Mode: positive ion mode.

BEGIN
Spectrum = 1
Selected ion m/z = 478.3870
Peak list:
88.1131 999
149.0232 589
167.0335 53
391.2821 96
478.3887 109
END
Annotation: Ion formula probably C29H52NO4+. Eluted at 11.4 min.

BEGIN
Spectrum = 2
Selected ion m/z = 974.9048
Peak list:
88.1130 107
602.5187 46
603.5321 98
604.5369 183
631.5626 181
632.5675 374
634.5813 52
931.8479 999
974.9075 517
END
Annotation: Ion formula probably C62H120NO6+. Eluted at 10.9 min.

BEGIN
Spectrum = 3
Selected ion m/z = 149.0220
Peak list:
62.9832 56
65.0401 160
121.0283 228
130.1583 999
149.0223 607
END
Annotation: Composition C8H5O3+; not identified further. This scan alone may not settle the call. Much of the strong signal is not assigned to this ion. Eluted at 11.7 min.

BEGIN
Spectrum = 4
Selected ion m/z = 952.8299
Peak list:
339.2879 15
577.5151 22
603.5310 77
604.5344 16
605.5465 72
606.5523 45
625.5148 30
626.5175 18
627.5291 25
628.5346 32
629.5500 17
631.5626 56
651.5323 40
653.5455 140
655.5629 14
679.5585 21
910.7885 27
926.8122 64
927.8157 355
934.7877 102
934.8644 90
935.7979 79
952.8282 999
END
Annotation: Composition C61H110NO6+; not identified further. Eluted at 10.7 min.

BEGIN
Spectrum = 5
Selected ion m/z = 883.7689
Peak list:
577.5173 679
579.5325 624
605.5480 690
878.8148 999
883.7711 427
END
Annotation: Composition C55H104NaO6+; not identified further. Another ion of the same compound would help confirm this. Eluted at 10.9 min.

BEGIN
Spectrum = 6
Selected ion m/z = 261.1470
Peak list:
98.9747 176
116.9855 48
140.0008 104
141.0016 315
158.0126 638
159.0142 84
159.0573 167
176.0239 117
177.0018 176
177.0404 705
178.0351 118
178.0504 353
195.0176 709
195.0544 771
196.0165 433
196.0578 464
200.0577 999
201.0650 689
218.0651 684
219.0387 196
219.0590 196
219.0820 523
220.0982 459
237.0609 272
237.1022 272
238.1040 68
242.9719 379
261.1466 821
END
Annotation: Ion formula probably C16H21O3+. Another ion of the same compound would help confirm this. Eluted at 11.8 min.

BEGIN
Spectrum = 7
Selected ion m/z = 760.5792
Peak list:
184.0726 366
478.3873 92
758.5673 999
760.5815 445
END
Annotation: Ion formula probably C42H83NO8P+. Eluted at 11.4 min.

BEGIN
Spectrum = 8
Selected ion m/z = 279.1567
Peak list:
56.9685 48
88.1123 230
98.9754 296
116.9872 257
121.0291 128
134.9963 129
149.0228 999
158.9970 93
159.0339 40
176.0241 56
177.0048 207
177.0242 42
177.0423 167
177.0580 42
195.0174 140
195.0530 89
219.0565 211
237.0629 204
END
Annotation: [M+H]+ of C16H22O4; a weak lead is Dibutyl phthalate, CCCCOC(=O)c1ccccc1C(=O)OCCCC or something close to it. Much of the strong signal is not assigned to this ion. Eluted at 11.4 min.

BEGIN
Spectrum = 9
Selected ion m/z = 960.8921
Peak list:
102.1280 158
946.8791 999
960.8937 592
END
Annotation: Ion formula probably C61H118NO6+. Eluted at 10.7 min.
Peaks: 946.8791 = C60H116NO6+ loss of CH2; 960.8937 = C61H118NO6+ (precursor)

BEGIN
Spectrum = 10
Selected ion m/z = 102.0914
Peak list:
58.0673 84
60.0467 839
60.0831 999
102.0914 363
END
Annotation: Ion formula probably C5H12NO+. Eluted at 12.8 min.

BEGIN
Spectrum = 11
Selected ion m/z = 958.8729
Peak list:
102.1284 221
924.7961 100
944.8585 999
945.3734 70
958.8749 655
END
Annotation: Ion formula probably C61H116NO6+. Eluted at 10.5 min.
Peaks: 944.8585 = C60H114NO6+ loss of CH2; 958.8749 = C61H116NO6+ (precursor)

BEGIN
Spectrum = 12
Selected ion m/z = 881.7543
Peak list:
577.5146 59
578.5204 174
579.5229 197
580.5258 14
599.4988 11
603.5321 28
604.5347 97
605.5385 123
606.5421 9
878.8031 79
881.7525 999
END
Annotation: Ion formula probably C55H102NaO6+. This scan alone may not settle the call. Eluted at 10.6 min.

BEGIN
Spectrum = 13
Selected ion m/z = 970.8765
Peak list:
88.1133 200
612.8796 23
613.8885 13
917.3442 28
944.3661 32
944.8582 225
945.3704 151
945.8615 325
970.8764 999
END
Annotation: Ion formula probably C62H116NO6+. This scan alone may not settle the call. Eluted at 10.5 min.

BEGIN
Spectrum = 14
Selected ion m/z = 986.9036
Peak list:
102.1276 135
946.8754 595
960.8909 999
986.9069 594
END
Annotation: Ion formula probably C63H120NO6+. This scan alone may not settle the call. Eluted at 10.7 min.
Peaks: 946.8754 = C60H116NO6+ loss of C3H4; 960.8909 = C61H118NO6+ loss of C2H2; 986.9069 = C63H120NO6+ (precursor)

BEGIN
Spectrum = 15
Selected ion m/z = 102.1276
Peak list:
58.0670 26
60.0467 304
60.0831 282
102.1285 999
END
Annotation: Ion formula probably C6H16N+. Eluted at 11.7 min.

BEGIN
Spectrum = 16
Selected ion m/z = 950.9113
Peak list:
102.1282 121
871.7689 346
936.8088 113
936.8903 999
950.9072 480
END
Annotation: Ion formula probably C60H120NO6+. This scan alone may not settle the call. Eluted at 11.0 min.
Peaks: 936.8903 = C59H118NO6+ loss of CH2; 950.9072 = C60H120NO6+ (precursor)

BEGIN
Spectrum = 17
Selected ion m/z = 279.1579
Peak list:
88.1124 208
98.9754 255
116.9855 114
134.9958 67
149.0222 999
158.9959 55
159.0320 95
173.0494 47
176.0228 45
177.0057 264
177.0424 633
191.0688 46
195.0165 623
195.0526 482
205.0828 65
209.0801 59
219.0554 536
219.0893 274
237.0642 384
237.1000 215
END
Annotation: Ion C16H23O4+, likely [M+H]+ of C16H22O4; structure open. Much of the strong signal is not assigned to this ion. Eluted at 11.7 min.

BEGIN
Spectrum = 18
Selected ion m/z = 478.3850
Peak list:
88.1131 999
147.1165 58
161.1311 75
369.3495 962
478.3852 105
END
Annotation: Ion formula probably C29H52NO4+. Eluted at 10.9 min.

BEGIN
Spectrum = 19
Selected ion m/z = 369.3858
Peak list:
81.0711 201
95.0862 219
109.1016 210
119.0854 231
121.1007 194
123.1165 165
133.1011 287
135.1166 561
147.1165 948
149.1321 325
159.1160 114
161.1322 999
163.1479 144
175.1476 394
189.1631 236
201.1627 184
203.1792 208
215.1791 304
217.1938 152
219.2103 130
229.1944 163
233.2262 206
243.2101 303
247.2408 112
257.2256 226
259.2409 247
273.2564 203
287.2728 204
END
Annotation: Fragments with one fitting formula: 163.1479 C12H19+, 161.1322 C12H17+, 159.1160 C12H15+, 149.1321 C11H17+, 147.1165 C11H15+, 135.1166 C10H15+, 133.1011 C10H13+, 123.1165 C9H15+, 121.1007 C9H13+, 119.0854 C9H11+, 109.1016 C8H13+, 95.0862 C7H11+. Eluted at 10.8 min.

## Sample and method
Organism or sample type: Homo sapiens
Study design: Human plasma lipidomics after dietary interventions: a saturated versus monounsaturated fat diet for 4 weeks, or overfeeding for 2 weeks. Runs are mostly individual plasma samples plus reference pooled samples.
This injection: material: plasma
Data set: Metabolomics Workbench ST000668 - GNPS - Diet manipulation on the lipidome
